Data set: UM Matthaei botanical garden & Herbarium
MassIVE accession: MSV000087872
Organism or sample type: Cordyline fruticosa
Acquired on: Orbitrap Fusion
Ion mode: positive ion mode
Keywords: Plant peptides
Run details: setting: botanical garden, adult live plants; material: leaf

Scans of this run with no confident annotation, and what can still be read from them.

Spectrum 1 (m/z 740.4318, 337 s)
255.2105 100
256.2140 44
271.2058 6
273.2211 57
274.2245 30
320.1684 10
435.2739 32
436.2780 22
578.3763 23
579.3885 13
Ion C39H63O13+, likely [M+H-H2O]+ of C39H64O14; structure open. What was isolated is the M+1 isotope of that ion. Estimated probability 0.74.

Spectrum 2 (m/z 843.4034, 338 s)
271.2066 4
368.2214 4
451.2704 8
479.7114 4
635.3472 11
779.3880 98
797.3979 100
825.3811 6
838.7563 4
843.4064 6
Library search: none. Formula: undetermined. Losses from the precursor: CH2O2 to 797.3979, CH2O2 + H2O to 779.3880.

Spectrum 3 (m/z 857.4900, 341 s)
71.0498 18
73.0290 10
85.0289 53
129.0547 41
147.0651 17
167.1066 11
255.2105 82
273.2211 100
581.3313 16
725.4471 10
Tentatively CC1CCC2(OC1)OC1CC3C4CCC5CC(OC6OC(CO)C(OC7OC(C)C(O)C(O)C7O)C(O)C6OC6OCC(O)C(O)C6O)CCC5(C)C4CCC3(C)C1C2C or a related isomer (C44H72O16, [M+H]+). Estimated probability 0.52.
Fragment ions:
- m/z 71.0498 C4H7O+
- m/z 73.0290 C3H5O2+
- m/z 85.0289 C4H5O2+
- m/z 129.0547 C6H9O3+
- m/z 147.0651 C6H11O4+
- m/z 167.1066 C10H15O2+
- m/z 255.2105 C19H27+
- m/z 273.2211 C19H29O+
- m/z 581.3313 C31H49O10+
- m/z 725.4471 C39H65O12+

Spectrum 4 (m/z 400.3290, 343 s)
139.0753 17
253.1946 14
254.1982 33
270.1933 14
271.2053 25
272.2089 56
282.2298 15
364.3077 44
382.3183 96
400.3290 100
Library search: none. Formula: undetermined. Losses from the precursor: H2O to 382.3183, 2 H2O to 364.3077.

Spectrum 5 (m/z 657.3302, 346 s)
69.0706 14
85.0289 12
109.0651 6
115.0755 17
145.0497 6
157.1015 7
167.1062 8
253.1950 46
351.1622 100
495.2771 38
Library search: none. Ranked ion formulas (unconfirmed): C33H53O11S+, score 0.53. If right, neutral C33H52O11S, [M+H]+. Under C33H53O11S+: fragment formulas: 351.1622 C19H27O4S+, 253.1950 C19H25+, 167.1062 C10H15O2+, 157.1015 C12H13+, 145.0497 C6H9O4+, 115.0755 C6H11O2+, 109.0651 C7H9O+, 85.0289 C4H5O2+, 69.0706 C5H9+. Losses from the precursor: C6H10O5 to 495.2771.

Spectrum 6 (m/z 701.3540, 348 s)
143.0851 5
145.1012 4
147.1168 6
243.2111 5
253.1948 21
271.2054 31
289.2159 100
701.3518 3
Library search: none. Ranked ion formulas (unconfirmed): C38H53O12+, score 0.67. If right, neutral C38H52O12, [M+H]+. Under C38H53O12+: peaks explained: 289.2159 C19H29O2+, 271.2054 C19H27O+, 253.1948 C19H25+, 243.2111 C18H27+, 147.1168 C11H15+, 145.1012 C11H13+, 143.0851 C11H11+.

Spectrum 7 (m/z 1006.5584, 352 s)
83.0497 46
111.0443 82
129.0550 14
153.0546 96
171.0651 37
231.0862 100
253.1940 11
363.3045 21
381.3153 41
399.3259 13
Ion C49H84NO20+, likely [M+NH4]+ of C49H80O20; structure open. Class: Steroids and steroid derivatives. Estimated probability 0.90.
Fragment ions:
- m/z 83.0497 C5H7O+
- m/z 111.0443 C6H7O2+
- m/z 129.0550 C6H9O3+
- m/z 153.0546 C8H9O3+
- m/z 171.0651 C8H11O4+
- m/z 231.0862 C10H15O6+
- m/z 253.1940 C19H25+
- m/z 363.3045 C27H39+
- m/z 381.3153 C27H41O+
- m/z 399.3259 C27H43O2+

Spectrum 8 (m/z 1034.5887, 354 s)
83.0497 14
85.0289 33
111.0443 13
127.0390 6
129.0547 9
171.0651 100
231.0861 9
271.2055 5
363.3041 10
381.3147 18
Ion C51H88NO20+, likely [M+NH4]+ of C51H84O20; structure open. Class: Steroids and steroid derivatives. Estimated probability 0.86.
Fragment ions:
- m/z 83.0497 C5H7O+
- m/z 85.0289 C4H5O2+
- m/z 111.0443 C6H7O2+
- m/z 129.0547 C6H9O3+
- m/z 171.0651 C8H11O4+
- m/z 231.0861 C10H15O6+
- m/z 271.2055 C19H27O+
- m/z 363.3041 C27H39+
- m/z 381.3147 C27H41O+

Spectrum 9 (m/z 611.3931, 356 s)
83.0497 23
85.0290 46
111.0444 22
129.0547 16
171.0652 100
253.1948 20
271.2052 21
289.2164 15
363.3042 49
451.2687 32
Ion formula probably C37H55O7+. Estimated probability 0.60.
Fragment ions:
- m/z 83.0497 C5H7O+
- m/z 85.0290 C4H5O2+
- m/z 111.0444 C6H7O2+
- m/z 129.0547 C6H9O3+
- m/z 171.0652 C8H11O4+
- m/z 253.1948 C19H25+
- m/z 271.2052 C19H27O+
- m/z 289.2164 C19H29O2+
- m/z 363.3042 C27H39+
- m/z 451.2687 C25H39O7+

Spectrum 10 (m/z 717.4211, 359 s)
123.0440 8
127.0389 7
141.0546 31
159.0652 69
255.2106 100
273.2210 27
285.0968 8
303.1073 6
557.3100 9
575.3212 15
Ion formula probably C40H61O11+. This ion alone may not settle the call. Estimated probability 0.54.
Fragment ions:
- m/z 123.0440 C7H7O2+
- m/z 141.0546 C7H9O3+
- m/z 159.0652 C7H11O4+
- m/z 255.2106 C19H27+
- m/z 273.2210 C19H29O+
- m/z 285.0968 C13H17O7+
- m/z 303.1073 C13H19O8+
- m/z 557.3100 C32H45O8+
- m/z 575.3212 C32H47O9+

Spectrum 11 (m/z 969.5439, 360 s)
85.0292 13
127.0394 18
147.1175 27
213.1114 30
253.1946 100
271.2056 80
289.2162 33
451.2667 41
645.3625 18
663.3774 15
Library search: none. Formula: undetermined. Fragments with one fitting formula: 147.1175 C11H15+, 85.0292 C4H5O2+.

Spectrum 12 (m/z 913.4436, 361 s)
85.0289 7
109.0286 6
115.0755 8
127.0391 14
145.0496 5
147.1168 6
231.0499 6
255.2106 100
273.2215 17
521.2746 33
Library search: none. Formula: undetermined. Fragments with one fitting formula: 147.1168 C11H15+, 115.0755 C6H11O2+, 109.0286 C6H5O2+, 85.0289 C4H5O2+.

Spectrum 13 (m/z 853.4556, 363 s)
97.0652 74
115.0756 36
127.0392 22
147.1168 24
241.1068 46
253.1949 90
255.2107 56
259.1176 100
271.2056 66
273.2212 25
Ion formula probably C44H69O16+. Estimated probability 0.58.
Fragment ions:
- m/z 97.0652 C6H9O+
- m/z 115.0756 C6H11O2+
- m/z 147.1168 C11H15+
- m/z 241.1068 C12H17O5+
- m/z 253.1949 C19H25+
- m/z 255.2107 C19H27+
- m/z 259.1176 C12H19O6+
- m/z 271.2056 C19H27O+
- m/z 273.2212 C19H29O+

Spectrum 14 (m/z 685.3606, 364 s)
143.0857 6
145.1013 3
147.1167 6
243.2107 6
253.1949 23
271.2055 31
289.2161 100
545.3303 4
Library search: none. Ranked ion formulas (unconfirmed): C35H57O11S+, score 0.55. If right, neutral C35H56O11S, [M+H]+. Under C35H57O11S+: main product ions: 289.2161 C19H29O2+, 271.2055 C19H27O+, 253.1949 C19H25+, 243.2107 C18H27+, 147.1167 C11H15+, 143.0857 C11H11+.

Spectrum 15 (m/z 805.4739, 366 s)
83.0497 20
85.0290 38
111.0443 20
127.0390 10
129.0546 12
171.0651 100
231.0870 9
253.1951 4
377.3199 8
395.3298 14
Ion formula probably C44H69O13+. Estimated probability 0.68.
Fragment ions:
- m/z 83.0497 C5H7O+
- m/z 85.0290 C4H5O2+
- m/z 111.0443 C6H7O2+
- m/z 129.0546 C6H9O3+
- m/z 171.0651 C8H11O4+
- m/z 231.0870 C10H15O6+
- m/z 253.1951 C19H25+
- m/z 377.3199 C28H41+
- m/z 395.3298 C28H43O+
